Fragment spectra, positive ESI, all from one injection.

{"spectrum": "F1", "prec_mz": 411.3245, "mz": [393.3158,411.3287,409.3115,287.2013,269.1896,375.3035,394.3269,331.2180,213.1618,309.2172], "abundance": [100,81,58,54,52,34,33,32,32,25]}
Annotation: Formula candidates: C28H43O2+ 0.63; C26H44NaO2+ 0.16. If C28H43O2+: fragments: 393.3158 C28H41O+, 375.3035 C28H39+, 287.2013 C19H27O2+, 269.1896 C19H25O+, 213.1618 C16H21+. Neutral losses: 2 H2O to 375.3035. Elutes at 1.3 min.

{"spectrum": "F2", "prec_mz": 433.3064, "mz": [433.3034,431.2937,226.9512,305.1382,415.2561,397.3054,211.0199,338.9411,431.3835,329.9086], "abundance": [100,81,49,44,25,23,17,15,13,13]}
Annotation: No annotation. Elutes at 1.3 min.

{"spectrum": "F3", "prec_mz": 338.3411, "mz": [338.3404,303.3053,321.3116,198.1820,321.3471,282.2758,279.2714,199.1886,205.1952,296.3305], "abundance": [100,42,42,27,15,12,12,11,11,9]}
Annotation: Best ion formula, uncertain: C22H44NO+. A better scan would help confirm this. Elutes at 1.5 min.

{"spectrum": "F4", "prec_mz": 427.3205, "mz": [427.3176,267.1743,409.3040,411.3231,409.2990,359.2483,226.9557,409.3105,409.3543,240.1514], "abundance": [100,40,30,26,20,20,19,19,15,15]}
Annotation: Best ion formula, uncertain: C28H43O3+. The call may need more than this one scan. Elutes at 1.5 min.

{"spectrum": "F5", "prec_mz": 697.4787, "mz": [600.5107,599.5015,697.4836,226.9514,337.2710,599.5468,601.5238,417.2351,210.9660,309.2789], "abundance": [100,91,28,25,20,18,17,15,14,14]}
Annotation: Best ion formula, uncertain: C39H70O8P+. This ion alone may not settle the call. Elutes at 1.7 min.
Peaks: 697.4836 precursor | 601.5238 C39H69O4+ (HO4P lost) | 599.5015 C39H67O4+ (H3PO4 lost) | 337.2710 C21H37O3+ | 309.2789 C20H37O2+ | 210.9660 C4H4O8P+

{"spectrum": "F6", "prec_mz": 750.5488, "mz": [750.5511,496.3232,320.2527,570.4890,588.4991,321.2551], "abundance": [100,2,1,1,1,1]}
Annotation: Likely formula C41H77NO9 ([M+Na]+, ion C41H77NNaO9+). Elutes at 1.7 min.
Peaks: 750.5511 precursor | 570.4890 C35H65NNaO3+ | 320.2527 C18H35NNaO2+

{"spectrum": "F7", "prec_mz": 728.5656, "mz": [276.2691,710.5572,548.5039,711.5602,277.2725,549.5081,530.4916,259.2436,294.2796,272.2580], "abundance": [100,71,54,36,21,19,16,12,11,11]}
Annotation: Likely the lipid HexCer 35:2;O3 (C41H77NO9, [M+H]+). This ion alone may not settle the call. Elutes at 1.7 min.
Peaks: 710.5572 C41H76NO8+ (H2O lost) | 548.5039 C35H66NO3+ | 530.4916 C35H64NO2+ | 294.2796 C19H36NO+ | 276.2691 C19H34N+ | 272.2580 C16H34NO2+ | 259.2436 C19H31+

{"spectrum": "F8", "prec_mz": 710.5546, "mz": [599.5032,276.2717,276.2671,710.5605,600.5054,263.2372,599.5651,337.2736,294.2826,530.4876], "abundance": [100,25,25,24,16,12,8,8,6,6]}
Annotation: Formula candidates: C41H77NO6P+ 0.41. Elutes at 1.7 min.
